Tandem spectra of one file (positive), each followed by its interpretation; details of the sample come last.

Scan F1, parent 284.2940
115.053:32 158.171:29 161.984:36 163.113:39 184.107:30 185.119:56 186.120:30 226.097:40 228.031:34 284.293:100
Tentative composition C18H38NO+. A better scan would help confirm this. Much of the strong signal is not assigned to this ion. tR 7.6 min.

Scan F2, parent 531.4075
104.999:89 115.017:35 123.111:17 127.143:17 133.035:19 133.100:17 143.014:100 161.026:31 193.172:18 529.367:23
Tentative composition C30H59O5S+. tR 7.5 min.

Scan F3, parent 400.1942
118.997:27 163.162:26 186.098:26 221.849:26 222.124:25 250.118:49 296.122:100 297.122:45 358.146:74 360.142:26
Likely CCCOC(=O)c1c(-c2ccccc2)nc(CC)c(C(=O)SCC)c1CCC (C23H29NO3S, [M+H]+). tR 7.2 min.
Candidates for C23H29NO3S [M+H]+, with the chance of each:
  0.82 CCCOC(=O)c1c(-c2ccccc2)nc(CC)c(C(=O)SCC)c1CCC
  0.18 none of these
Peak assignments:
  358.146: C20H24NO3S+

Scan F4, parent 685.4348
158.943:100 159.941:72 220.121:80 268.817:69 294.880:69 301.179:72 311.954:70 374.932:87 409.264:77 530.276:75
Tentative composition C42H63NaO4P+. This ion alone may not settle the call. tR 7.1 min.

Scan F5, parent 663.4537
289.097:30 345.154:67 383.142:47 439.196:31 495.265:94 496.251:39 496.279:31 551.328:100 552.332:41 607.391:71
The ion is C42H64O4P+. tR 7.7 min.

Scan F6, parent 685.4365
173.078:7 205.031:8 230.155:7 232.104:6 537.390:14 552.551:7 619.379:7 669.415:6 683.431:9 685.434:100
Tentative composition C42H63NaO4P+. This ion alone may not settle the call. tR 7.9 min.

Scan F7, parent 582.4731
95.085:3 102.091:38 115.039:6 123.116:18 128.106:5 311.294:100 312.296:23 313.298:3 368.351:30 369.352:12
Tentative composition C34H64NO6+. A better scan would help confirm this. tR 6.8 min.
Peak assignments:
  102.091: C5H12NO+
  115.039: C5H7O3+
  123.116: C9H15+
  128.106: C7H14NO+
  311.294: C20H39O2+
  368.351: C23H46NO2+

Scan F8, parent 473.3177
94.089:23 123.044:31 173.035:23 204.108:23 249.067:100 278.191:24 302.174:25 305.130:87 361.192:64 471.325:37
The ion is C29H46O3P+. A better scan would help confirm this. Much of the strong signal is not assigned to this ion. tR 8.0 min.

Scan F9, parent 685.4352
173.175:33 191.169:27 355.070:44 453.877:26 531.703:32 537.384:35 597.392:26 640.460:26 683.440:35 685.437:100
The ion is C42H63NaO4P+. This ion alone may not settle the call. Much of the strong signal is not assigned to this ion. tR 7.8 min.

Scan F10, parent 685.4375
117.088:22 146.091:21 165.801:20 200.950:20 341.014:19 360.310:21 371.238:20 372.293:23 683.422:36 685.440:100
The ion is C42H63NaO4P+. This ion alone may not settle the call. tR 7.6 min.

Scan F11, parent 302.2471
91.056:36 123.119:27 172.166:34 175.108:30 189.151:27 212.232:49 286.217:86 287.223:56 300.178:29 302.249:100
Tentative composition C20H32NO+. A better scan would help confirm this. Much of the strong signal is not assigned to this ion. tR 7.6 min.

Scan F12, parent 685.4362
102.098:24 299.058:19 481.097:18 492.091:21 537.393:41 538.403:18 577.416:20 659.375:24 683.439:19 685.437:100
The ion is C42H63NaO4P+. This ion alone may not settle the call. tR 7.5 min.

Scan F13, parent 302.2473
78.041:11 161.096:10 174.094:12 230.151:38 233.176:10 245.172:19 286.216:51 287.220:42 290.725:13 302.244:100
Tentative composition C20H32NO+. A better scan would help confirm this. tR 7.5 min.

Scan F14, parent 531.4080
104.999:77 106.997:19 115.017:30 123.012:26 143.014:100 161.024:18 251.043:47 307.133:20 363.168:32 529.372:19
Tentative composition C30H59O5S+. tR 7.6 min.

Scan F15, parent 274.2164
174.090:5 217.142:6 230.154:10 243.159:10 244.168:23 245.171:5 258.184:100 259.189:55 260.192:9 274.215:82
Likely formula C18H27NO ([M+H]+, ion C18H28NO+). A better scan would help confirm this. tR 7.1 min.
Candidates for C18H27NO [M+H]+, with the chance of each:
  0.22 5,7-ditert-butyl-2-propan-2-yl-1,3-benzoxazole, CC(C)c1nc2cc(C(C)(C)C)cc(C(C)(C)C)c2o1
  0.10 CC(C)(C)c1cc(C2=NCCC2)cc(C(C)(C)C)c1O (in silico)
  0.03 4,7-ditert-butyl-5-propan-2-ylfuro[2,3-c]pyridine, CC(C)c1nc(C(C)(C)C)c2occc2c1C(C)(C)C
  0.65 none of these
Peak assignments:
  174.090: C11H12NO+
  230.154: C15H20NO+
  244.168: C16H22NO+
  258.184: C17H24NO+
  274.215: C18H28NO+ (precursor)

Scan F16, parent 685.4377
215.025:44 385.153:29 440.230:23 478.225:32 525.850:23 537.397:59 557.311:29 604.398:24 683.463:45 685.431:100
The ion is C42H63NaO4P+. This ion alone may not settle the call. tR 7.4 min.

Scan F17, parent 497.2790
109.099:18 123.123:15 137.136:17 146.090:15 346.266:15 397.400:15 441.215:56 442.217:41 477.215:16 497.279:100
The ion is C28H43NaO4P+. This ion alone may not settle the call. tR 7.6 min.

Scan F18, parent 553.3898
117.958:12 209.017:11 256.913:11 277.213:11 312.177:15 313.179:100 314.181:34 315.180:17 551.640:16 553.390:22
[M+Na]+ of C33H54O5; a weak lead is vitamin e succinate, Cc1c(C)c2c(c(C)c1OC(=O)CCC(=O)O)CCC(C)(CCCC(C)CCCC(C)CCCC(C)C)O2 or something close to it. A better scan would help confirm this. tR 7.0 min.
Candidates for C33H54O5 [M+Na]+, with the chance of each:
  0.55 vitamin e succinate, Cc1c(C)c2c(c(C)c1OC(=O)CCC(=O)O)CCC(C)(CCCC(C)CCCC(C)CCCC(C)C)O2
  0.45 none of these

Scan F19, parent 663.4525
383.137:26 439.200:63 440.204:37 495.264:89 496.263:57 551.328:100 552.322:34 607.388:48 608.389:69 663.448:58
[M+H]+ of C42H63O4P; a weak lead is Tris(2,4-di-tert-butylphenyl)phosphate, CC(C)(C)c1ccc(OP(=O)(Oc2ccc(C(C)(C)C)cc2C(C)(C)C)Oc2ccc(C(C)(C)C)cc2C(C)(C)C)c(C(C)(C)C)c1 or something close to it. tR 7.6 min.

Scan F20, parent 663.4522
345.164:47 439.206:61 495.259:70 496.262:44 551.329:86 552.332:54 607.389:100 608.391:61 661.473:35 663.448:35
[M+H]+ of C42H63O4P; a weak lead is Tris(2,4-di-tert-butylphenyl)phosphate, CC(C)(C)c1ccc(OP(=O)(Oc2ccc(C(C)(C)C)cc2C(C)(C)C)Oc2ccc(C(C)(C)C)cc2C(C)(C)C)c(C(C)(C)C)c1 or something close to it. tR 7.7 min.
Candidates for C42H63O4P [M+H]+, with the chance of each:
  0.43 Tris(2,4-di-tert-butylphenyl)phosphate, CC(C)(C)c1ccc(OP(=O)(Oc2ccc(C(C)(C)C)cc2C(C)(C)C)Oc2ccc(C(C)(C)C)cc2C(C)(C)C)c(C(C)(C)C)c1
  0.07 tris(2,6-ditert-butylphenyl) phosphate, CC(C)(C)c1cccc(C(C)(C)C)c1OP(=O)(Oc1c(C(C)(C)C)cccc1C(C)(C)C)Oc1c(C(C)(C)C)cccc1C(C)(C)C
  0.50 none of these
Peak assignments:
  439.206: C26H32O4P+
  495.259: C30H40O4P+
  551.329: C34H48O4P+
  607.389: C38H56O4P+
  663.448: C42H64O4P+ (precursor)

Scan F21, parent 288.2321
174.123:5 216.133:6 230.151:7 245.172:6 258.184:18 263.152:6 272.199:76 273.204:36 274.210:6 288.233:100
Tentative composition C19H30NO+. A better scan would help confirm this. tR 7.3 min.
Peak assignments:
  230.151: C15H20NO+
  258.184: C17H24NO+
  272.199: C18H26NO+
  288.233: C19H30NO+ (precursor)

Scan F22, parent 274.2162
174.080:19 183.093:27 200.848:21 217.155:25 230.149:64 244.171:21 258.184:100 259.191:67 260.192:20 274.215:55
The ion is C18H28NO+. A better scan would help confirm this. Much of the strong signal is not assigned to this ion. tR 7.1 min.

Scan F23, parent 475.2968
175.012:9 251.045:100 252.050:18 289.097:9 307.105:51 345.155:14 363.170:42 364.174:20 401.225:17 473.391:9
Tentatively bis(2,4-ditert-butylphenyl) hydrogen phosphate, CC(C)(C)c1ccc(OP(=O)(O)Oc2ccc(C(C)(C)C)cc2C(C)(C)C)c(C(C)(C)C)c1 (C28H43O4P, [M+H]+). A better scan would help confirm this. tR 7.6 min.
Candidates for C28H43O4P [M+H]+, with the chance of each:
  0.60 bis(2,4-ditert-butylphenyl) hydrogen phosphate, CC(C)(C)c1ccc(OP(=O)(O)Oc2ccc(C(C)(C)C)cc2C(C)(C)C)c(C(C)(C)C)c1
  0.40 none of these
Peak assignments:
  251.045: C12H12O4P+
  289.097: C16H18O3P+
  307.105: C16H20O4P+
  363.170: C20H28O4P+
  401.225: C24H34O3P+

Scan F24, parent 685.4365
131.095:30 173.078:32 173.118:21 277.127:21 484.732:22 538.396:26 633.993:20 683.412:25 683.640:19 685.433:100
The ion is C42H63NaO4P+. This ion alone may not settle the call. tR 7.8 min.

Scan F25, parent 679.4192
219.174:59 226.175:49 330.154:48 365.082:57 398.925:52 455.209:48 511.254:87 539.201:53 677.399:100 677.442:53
Tentative composition C39H60NaO8+. This ion alone may not settle the call. tR 7.0 min.

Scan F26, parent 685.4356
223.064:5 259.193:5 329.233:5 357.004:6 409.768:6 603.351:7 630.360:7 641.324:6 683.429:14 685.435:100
Tentative composition C42H63NaO4P+. This ion alone may not settle the call. tR 7.9 min.

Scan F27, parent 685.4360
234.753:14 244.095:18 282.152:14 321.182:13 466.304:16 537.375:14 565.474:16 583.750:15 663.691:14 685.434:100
The ion is C42H63NaO4P+. This ion alone may not settle the call. tR 7.5 min.

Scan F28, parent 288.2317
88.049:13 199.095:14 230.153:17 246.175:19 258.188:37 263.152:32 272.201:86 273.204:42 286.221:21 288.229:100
Tentative composition C19H30NO+. Much of the strong signal is not assigned to this ion. tR 7.4 min.

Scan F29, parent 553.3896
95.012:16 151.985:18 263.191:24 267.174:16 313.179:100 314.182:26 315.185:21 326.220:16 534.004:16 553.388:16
Tentative composition C30H58NaO5S+. This ion alone may not settle the call. Much of the strong signal is not assigned to this ion. tR 6.9 min.

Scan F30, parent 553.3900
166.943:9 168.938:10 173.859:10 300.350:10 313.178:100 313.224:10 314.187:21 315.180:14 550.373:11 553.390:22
[M+Na]+ of C33H54O5; a weak lead is vitamin e succinate, Cc1c(C)c2c(c(C)c1OC(=O)CCC(=O)O)CCC(C)(CCCC(C)CCCC(C)CCCC(C)C)O2 or something close to it. A better scan would help confirm this. tR 7.0 min.
Candidates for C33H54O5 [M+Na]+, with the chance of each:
  0.54 vitamin e succinate, Cc1c(C)c2c(c(C)c1OC(=O)CCC(=O)O)CCC(C)(CCCC(C)CCCC(C)CCCC(C)C)O2
  0.46 none of these

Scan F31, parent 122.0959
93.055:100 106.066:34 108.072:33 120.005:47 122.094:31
Likely formula C8H11N ([M+H]+, ion C8H12N+). Much of the strong signal is not assigned to this ion. tR 7.8 min.

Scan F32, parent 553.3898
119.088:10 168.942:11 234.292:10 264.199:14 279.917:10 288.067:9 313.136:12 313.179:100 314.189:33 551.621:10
[M+Na]+ of C33H54O5; a weak lead is vitamin e succinate, Cc1c(C)c2c(c(C)c1OC(=O)CCC(=O)O)CCC(C)(CCCC(C)CCCC(C)CCCC(C)C)O2 or something close to it. A better scan would help confirm this. tR 7.0 min.
Candidates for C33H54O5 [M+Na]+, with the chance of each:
  0.56 vitamin e succinate, Cc1c(C)c2c(c(C)c1OC(=O)CCC(=O)O)CCC(C)(CCCC(C)CCCC(C)CCCC(C)C)O2
  0.44 none of these

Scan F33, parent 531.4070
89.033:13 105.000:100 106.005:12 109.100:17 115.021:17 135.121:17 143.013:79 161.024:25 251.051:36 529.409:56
Tentative composition C30H59O5S+. tR 7.7 min.

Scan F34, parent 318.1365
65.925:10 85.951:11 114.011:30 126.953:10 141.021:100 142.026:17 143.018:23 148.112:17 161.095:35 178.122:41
Tentative composition C17H21ClN3O+. tR 7.3 min.
Candidates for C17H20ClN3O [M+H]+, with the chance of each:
  0.17 Cc1cc(N2Nc3ccc(Cl)cc3N2)c(O)c(C(C)(C)C)c1
  0.08 Cc1cc(N=Nc2ccc(Cl)cc2N)c(O)c(C(C)(C)C)c1 (in silico)
  0.06 Cc1cc(N=Nc2cc(Cl)ccc2N)c(O)c(C(C)(C)C)c1
  0.69 none of these
Peak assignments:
  114.011: C5H5ClN+
  141.021: C6H6ClN2+
  148.112: C10H14N+
  161.095: C11H13O+
  178.122: C11H16NO+

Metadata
Mass spectrometer: maXis
Preparation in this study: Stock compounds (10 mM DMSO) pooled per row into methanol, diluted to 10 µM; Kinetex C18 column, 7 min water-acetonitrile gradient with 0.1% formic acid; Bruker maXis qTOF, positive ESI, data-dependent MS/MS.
Sample: extract: methanol; dose: 10 µM; run type: standard
Project: NIH Pharmacologically Active Library
